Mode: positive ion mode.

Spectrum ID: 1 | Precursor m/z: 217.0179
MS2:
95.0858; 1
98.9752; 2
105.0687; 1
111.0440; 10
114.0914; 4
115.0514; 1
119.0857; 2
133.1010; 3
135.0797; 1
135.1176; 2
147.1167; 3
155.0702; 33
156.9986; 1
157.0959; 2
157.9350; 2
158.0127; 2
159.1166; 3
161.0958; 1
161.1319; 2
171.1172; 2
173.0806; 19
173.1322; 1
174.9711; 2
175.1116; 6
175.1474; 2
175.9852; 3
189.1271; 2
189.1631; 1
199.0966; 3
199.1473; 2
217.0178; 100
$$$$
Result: Small ions: 111.0440 C6H7O2+. Elutes at 4823 s.

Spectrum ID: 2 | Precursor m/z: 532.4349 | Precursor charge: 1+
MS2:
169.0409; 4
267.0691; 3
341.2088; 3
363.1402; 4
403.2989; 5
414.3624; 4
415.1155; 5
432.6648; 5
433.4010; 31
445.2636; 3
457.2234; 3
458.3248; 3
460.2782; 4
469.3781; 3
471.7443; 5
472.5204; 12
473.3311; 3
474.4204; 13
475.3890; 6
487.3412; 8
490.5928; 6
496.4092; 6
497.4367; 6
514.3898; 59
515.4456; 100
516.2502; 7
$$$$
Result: Tentative composition C33H58NO4+. This scan alone may not settle the call. Some main peaks are unassigned, so the spectrum may be mixed. Elutes at 4849 s.

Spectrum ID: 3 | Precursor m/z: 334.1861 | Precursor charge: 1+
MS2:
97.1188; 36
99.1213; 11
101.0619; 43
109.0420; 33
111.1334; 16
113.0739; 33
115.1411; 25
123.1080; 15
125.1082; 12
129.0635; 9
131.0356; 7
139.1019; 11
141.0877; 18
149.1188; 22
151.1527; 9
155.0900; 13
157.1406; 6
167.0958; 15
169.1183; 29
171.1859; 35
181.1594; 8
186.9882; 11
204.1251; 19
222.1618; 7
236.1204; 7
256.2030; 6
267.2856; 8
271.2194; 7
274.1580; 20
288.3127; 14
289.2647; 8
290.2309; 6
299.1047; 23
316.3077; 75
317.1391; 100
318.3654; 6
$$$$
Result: Small ions: 171.1859 C10H23N2+. Elutes at 4819 s.

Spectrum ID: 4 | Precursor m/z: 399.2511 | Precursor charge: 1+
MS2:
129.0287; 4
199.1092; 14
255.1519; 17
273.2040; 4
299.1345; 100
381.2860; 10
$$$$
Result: Ion formula C18H40O7P+; adduct and structure open. This scan alone may not settle the call. Some main peaks are unassigned, so the spectrum may be mixed. Elutes at 4846 s.

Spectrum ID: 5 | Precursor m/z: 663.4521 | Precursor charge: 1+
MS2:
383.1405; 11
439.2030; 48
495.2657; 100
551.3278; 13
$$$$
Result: Likely Tris(2,4-di-tert-butylphenyl)phosphate, CC(C)(C)c1ccc(OP(=O)(Oc2ccc(C(C)(C)C)cc2C(C)(C)C)Oc2ccc(C(C)(C)C)cc2C(C)(C)C)c(C(C)(C)C)c1 or a close isomer (C42H63O4P, [M+H]+). Class: Organic phosphoric acids and derivatives. Elutes at 4828 s.
Ranked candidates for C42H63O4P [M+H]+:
Tris(2,4-di-tert-butylphenyl)phosphate, CC(C)(C)c1ccc(OP(=O)(Oc2ccc(C(C)(C)C)cc2C(C)(C)C)Oc2ccc(C(C)(C)C)cc2C(C)(C)C)c(C(C)(C)C)c1 (0.43)
tris(3,5-ditert-butylphenyl) phosphate, CC(C)(C)c1cc(OP(=O)(Oc2cc(C(C)(C)C)cc(C(C)(C)C)c2)Oc2cc(C(C)(C)C)cc(C(C)(C)C)c2)cc(C(C)(C)C)c1 (0.03)
other (0.54)

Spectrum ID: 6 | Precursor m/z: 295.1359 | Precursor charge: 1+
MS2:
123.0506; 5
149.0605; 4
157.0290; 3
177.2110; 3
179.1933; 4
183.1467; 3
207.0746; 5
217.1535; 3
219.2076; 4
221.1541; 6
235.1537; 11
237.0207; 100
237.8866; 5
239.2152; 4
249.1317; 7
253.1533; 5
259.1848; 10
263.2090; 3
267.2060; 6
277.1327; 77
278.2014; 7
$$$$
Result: Reads as siloxane background ion. This scan alone may not settle the call. Elutes at 4794 s.

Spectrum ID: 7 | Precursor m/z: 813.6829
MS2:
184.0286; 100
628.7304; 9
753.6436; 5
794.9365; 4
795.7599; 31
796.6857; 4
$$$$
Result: Tentative composition C47H94N2O6P+. Elutes at 4796 s.

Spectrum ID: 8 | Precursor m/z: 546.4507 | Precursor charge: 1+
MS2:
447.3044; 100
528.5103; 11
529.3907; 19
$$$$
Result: Tentative composition C34H60NO4+. This scan alone may not settle the call. Some main peaks are unassigned, so the spectrum may be mixed. Elutes at 4826 s.

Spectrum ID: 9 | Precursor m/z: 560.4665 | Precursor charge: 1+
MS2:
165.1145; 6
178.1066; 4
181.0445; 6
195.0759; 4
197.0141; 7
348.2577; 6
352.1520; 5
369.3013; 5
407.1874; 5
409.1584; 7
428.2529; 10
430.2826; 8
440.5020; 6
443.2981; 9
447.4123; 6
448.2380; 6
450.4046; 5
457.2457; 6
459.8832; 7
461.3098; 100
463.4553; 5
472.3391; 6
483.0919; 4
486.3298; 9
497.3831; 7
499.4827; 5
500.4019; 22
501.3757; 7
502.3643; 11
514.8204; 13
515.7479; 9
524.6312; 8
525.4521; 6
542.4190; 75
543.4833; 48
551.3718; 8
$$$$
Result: Tentative composition C35H62NO4+. This scan alone may not settle the call. Some main peaks are unassigned, so the spectrum may be mixed. Elutes at 4836 s.

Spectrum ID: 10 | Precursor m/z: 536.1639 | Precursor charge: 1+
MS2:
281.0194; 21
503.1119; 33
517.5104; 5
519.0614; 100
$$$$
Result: Reads as siloxane background ion. This scan alone may not settle the call. Elutes at 4801 s.

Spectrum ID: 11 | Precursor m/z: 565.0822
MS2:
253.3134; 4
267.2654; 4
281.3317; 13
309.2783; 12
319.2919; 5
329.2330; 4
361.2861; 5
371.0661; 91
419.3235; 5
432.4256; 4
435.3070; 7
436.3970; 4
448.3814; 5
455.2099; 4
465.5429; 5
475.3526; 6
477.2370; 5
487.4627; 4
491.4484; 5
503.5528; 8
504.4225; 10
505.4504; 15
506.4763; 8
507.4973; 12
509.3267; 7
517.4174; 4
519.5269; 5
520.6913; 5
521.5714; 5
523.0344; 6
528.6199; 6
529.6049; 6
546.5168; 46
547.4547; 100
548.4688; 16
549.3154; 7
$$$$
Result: Tentative composition C16H27N2O16P2+. Elutes at 4813 s.

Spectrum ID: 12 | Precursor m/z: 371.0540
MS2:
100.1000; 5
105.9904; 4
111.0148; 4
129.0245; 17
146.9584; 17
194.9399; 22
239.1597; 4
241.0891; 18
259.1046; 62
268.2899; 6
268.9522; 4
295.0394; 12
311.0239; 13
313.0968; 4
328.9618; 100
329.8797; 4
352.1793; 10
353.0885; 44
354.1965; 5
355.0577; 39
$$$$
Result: Reads as metal adduct ion. This scan alone may not settle the call. Elutes at 4806 s.

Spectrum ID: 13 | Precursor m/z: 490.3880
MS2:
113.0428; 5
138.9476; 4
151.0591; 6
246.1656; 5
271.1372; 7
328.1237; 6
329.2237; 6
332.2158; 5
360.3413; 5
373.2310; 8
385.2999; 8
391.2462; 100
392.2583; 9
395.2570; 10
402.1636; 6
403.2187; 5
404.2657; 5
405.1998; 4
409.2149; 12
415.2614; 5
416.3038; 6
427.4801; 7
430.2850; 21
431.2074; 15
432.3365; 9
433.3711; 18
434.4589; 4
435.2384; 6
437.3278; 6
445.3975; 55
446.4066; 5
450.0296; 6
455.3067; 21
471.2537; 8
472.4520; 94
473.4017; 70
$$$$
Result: Tentative composition C30H52NO4+. Some main peaks are unassigned, so the spectrum may be mixed. Elutes at 4802 s.

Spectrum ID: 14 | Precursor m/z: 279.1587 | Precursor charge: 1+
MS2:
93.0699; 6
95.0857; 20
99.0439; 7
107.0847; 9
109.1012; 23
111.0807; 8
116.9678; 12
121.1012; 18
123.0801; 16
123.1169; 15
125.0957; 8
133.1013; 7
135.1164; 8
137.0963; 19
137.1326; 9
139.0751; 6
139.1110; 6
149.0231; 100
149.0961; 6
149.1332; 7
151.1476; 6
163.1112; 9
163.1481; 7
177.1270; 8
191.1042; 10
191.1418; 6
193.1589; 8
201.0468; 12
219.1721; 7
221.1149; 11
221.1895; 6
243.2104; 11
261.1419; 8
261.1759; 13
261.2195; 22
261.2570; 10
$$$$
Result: Likely formula C16H22O4 ([M+H]+, ion C16H23O4+). Class: Benzene and substituted derivatives. Elutes at 4804 s.
Ranked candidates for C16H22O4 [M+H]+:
Dibutyl phthalate, CCCCOC(=O)c1ccccc1C(=O)OCCCC (0.07)
Octyl hydrogen phthalate, CCCCCCCCOC(=O)c1ccccc1C(=O)O (0.03)
other (0.90)

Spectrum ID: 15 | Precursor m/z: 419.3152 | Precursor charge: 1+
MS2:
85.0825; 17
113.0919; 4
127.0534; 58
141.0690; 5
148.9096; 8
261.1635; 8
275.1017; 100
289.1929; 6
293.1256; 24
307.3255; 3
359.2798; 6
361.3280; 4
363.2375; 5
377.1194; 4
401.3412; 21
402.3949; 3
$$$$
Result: Tentative composition C26H43O4+. This scan alone may not settle the call. Some main peaks are unassigned, so the spectrum may be mixed. Elutes at 4833 s.

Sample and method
Organism: Mus musculus
Instrument: LTQ Orbitrap Velos Pro
Study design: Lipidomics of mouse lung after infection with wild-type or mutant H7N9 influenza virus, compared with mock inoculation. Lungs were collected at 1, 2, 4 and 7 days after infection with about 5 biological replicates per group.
Run details: method: lipidomics LC-MS/MS positive mode, LTQ Orbitrap Velos Pro; time: 1 days; material: lung
Title: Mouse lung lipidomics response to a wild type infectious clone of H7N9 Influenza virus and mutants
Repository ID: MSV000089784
